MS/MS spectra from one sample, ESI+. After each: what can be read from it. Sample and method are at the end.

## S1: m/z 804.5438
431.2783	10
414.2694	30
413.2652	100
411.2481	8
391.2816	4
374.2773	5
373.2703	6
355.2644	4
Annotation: Ion formula probably C48H76NaO8+. What was isolated is the M+1 isotope of that ion. Eluted at 179 s.

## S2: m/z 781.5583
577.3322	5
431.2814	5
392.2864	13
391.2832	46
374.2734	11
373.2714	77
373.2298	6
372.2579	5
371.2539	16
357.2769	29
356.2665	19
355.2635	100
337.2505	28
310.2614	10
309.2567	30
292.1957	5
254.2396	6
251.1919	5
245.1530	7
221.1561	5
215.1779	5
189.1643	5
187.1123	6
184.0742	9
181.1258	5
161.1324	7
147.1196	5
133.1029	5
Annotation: Ion formula C48H77O8+; adduct and structure open. A better scan would help confirm this. Eluted at 179 s.

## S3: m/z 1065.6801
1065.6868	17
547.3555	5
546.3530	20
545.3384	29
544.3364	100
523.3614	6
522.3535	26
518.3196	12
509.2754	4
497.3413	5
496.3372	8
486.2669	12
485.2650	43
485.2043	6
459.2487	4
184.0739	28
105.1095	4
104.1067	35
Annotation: Ion formula C52H104N2NaO14P2+; adduct and structure open. Some main peaks are unassigned, so the spectrum may be mixed. Eluted at 225 s.

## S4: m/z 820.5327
820.5220	40
818.5624	8
747.5071	7
640.5496	8
640.4594	7
578.5059	22
561.4940	8
560.5037	38
559.3504	7
539.5216	10
538.5292	8
509.2467	8
348.2883	19
341.2797	8
326.1403	7	C19H20NO4+
317.2116	7
307.2573	7
295.2267	7
285.2434	7	C17H33O3+
283.0193	35	C6H13NaO9P+
235.2103	10
229.1358	8
194.9966	7
185.0755	18
184.0738	100
183.1255	8
146.9834	9
138.0908	7	C8H12NO+
Annotation: Ion formula probably C40H80NNaO12P+. Another ion of the same compound would help confirm this. Eluted at 379 s.

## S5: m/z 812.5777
810.5900	6
751.5313	8	C43H76O8P+ (C2H7NO lost)
627.5373	7	C41H71O4+
554.5430	4
553.5367	8
552.5342	24	C35H70NO3+
326.3108	4
284.2927	4
185.0774	7
184.0740	100	C5H15NO4P+
146.9815	14
86.0964	4	C5H12N+
Annotation: Ion C45H83NO9P+, likely [M+H]+ of C45H82NO9P; structure open. Class: Glycerophospholipids. Eluted at 387 s.

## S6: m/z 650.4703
648.3937	7
634.6419	9
510.4965	8
454.3549	7	C26H48NO5+
436.3117	8
435.2989	9
377.1899	7
345.2050	9
342.3251	8
333.1870	9
321.2462	10
301.1825	9	C19H25O3+
300.2846	8
293.3067	8
290.2963	8
282.2774	7
280.2668	9
265.2763	7
264.2681	25	C18H34N+
251.1853	8	C12H27O5+
229.1508	9
218.1548	25	C14H20NO+
216.1844	9
184.0748	100	C5H15NO4P+
180.0984	9
171.1287	9
125.1188	8
86.0941	10
Annotation: Tentatively the lipid PC 26:0 (C34H68NO8P, [M+H]+). A better scan would help confirm this. Eluted at 416 s.

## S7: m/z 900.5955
900.6027	100	C46H87NNaO14+ (precursor)
860.3856	9
523.2999	9
260.1616	8	C14H23NNaO2+
183.1012	10	C10H15O3+
133.0525	8	C8H7NO+•
67.0807	8
Annotation: Tentatively the lipid Hex2Cer 34:1;O3 (C46H87NO14, [M+Na]+). Another ion of the same compound would help confirm this. Eluted at 426 s.

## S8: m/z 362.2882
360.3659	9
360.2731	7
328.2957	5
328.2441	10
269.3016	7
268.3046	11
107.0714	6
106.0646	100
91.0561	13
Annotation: Small ions: 107.0714 C4H11O3+. Tentative formulas, best first: C19H40NO5+, score 0.22. Eluted at 451 s.

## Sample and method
Species: Mus musculus
Acquired on: impact
This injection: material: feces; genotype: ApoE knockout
Project: ApoE-Knockout Mice Hypoxia Antibiotics
